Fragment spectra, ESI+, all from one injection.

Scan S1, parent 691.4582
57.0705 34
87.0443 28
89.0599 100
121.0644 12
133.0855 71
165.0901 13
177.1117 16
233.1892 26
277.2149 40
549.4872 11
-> Small ions: 89.0599 C4H9O2+, 87.0443 C4H7O2+, 57.0705 C4H9+. Often a marker: 89.0599 (polyethylene glycol unit); isomers are possible. No formula scored well. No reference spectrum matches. It comes off at 17.7 min.

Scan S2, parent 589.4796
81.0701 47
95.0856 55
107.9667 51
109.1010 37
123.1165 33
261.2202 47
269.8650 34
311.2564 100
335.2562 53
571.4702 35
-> Small ions: 123.1165 C9H15+, 109.1010 C8H13+, 95.0856 C7H11+, 81.0701 C6H9+. No formula scored well. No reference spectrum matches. It comes off at 17.7 min.

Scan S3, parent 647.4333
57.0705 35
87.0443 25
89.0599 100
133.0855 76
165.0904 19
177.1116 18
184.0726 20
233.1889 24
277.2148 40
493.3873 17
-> Small ions: 89.0599 C4H9O2+, 87.0443 C4H7O2+, 57.0705 C4H9+. Often a marker: 89.0599 (polyethylene glycol unit); isomers are possible. No formula scored well. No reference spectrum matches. It comes off at 17.7 min.

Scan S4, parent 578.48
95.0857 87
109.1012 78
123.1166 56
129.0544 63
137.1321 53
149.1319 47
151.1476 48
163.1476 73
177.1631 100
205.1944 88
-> Small ions: 163.1476 C12H19+, 151.1476 C11H19+, 149.1319 C11H17+, 137.1321 C10H17+, 129.0544 C6H9O3+, 123.1166 C9H15+, 109.1012 C8H13+, 95.0857 C7H11+. No formula scored well. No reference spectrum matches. It comes off at 17.7 min.

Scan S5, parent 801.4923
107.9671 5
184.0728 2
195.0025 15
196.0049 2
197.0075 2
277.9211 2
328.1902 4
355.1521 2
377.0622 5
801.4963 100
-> No formula scored well. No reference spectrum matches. It comes off at 17.7 min.

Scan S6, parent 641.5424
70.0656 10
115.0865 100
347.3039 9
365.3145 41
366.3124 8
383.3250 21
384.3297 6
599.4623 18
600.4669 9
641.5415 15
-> Small ions: 115.0865 C5H11N2O+, 70.0656 C4H8N+. No formula scored well. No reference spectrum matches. It comes off at 17.8 min.

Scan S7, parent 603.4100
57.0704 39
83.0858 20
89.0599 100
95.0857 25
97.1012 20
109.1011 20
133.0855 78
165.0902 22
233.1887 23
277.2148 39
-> Small ions: 109.1011 C8H13+, 97.1012 C7H13+, 95.0857 C7H11+, 89.0599 C4H9O2+, 83.0858 C6H11+, 57.0704 C4H9+. Often a marker: 89.0599 (polyethylene glycol unit); isomers are possible. No formula scored well. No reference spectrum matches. It comes off at 17.8 min.

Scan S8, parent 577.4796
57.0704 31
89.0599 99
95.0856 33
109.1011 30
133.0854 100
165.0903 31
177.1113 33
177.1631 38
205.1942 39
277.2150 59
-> Small ions: 109.1011 C8H13+, 95.0856 C7H11+, 89.0599 C4H9O2+, 57.0704 C4H9+. Often a marker: 89.0599 (polyethylene glycol unit); isomers are possible. No formula scored well. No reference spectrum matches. It comes off at 17.8 min.

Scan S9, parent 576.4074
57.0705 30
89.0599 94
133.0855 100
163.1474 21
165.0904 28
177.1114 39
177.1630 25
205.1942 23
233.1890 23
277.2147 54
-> Small ions: 163.1474 C12H19+, 89.0599 C4H9O2+, 57.0705 C4H9+. Often a marker: 89.0599 (polyethylene glycol unit); isomers are possible. No formula scored well. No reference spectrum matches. It comes off at 17.8 min.

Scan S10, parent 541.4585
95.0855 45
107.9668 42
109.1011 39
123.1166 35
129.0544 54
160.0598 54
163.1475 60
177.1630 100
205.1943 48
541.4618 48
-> Small ions: 163.1475 C12H19+, 129.0544 C6H9O3+, 123.1166 C9H15+, 109.1011 C8H13+, 95.0855 C7H11+. No formula scored well. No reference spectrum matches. It comes off at 17.9 min.

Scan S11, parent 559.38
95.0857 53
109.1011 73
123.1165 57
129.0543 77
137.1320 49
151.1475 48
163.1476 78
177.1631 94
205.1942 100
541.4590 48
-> Small ions: 163.1476 C12H19+, 151.1475 C11H19+, 137.1320 C10H17+, 123.1165 C9H15+, 109.1011 C8H13+, 95.0857 C7H11+. No formula scored well. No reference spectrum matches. It comes off at 17.9 min.

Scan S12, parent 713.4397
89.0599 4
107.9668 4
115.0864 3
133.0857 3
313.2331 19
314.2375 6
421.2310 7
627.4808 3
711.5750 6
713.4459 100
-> Small ions: 133.0857 C6H13O3+, 115.0864 C5H11N2O+, 89.0599 C4H9O2+. Often a marker: 133.0857 (polyethylene glycol unit), 89.0599 (polyethylene glycol unit); isomers are possible. No formula scored well. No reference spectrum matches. It comes off at 17.9 min.

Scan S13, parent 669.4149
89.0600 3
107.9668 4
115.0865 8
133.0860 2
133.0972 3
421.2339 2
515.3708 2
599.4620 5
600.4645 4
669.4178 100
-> Small ions: 133.0972 C5H13N2O2+, 133.0860 C6H13O3+, 115.0865 C5H11N2O+, 89.0600 C4H9O2+. Often a marker: 133.0860 (polyethylene glycol unit), 89.0600 (polyethylene glycol unit); isomers are possible. No formula scored well. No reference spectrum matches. It comes off at 17.9 min.

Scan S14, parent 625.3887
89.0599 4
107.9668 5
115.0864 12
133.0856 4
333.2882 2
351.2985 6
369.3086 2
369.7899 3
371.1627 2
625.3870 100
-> Small ions: 115.0864 C5H11N2O+, 89.0599 C4H9O2+. Often a marker: 89.0599 (polyethylene glycol unit); isomers are possible. No formula scored well. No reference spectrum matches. It comes off at 18.0 min.

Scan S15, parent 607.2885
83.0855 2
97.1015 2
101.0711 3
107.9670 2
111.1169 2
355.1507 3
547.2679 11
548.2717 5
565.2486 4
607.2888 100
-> Small ions: 111.1169 C8H15+, 101.0711 C4H9N2O+, 97.1015 C7H13+, 83.0855 C6H11+. No formula scored well. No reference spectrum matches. It comes off at 18.0 min.

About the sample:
Organism or sample type: Nostoc punctiforme
Mass spectrometer: Q Exactive
Preparation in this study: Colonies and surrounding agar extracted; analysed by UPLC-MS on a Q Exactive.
Study design: Nostoc punctiforme wild type and a pks2 knockout mutant were grown on nitrogen-replete (BG11) and nitrogen-free (BG110) agar. Colonies and surrounding agar were extracted to compare metabolite profiles between mutant and wild type.
Extract: agar surrounding colonies
Strain: ATCC 29133 (PCC 73102)
Genotype: pks2 knockout
Project: Nostoc punctiforme ATCC 29133
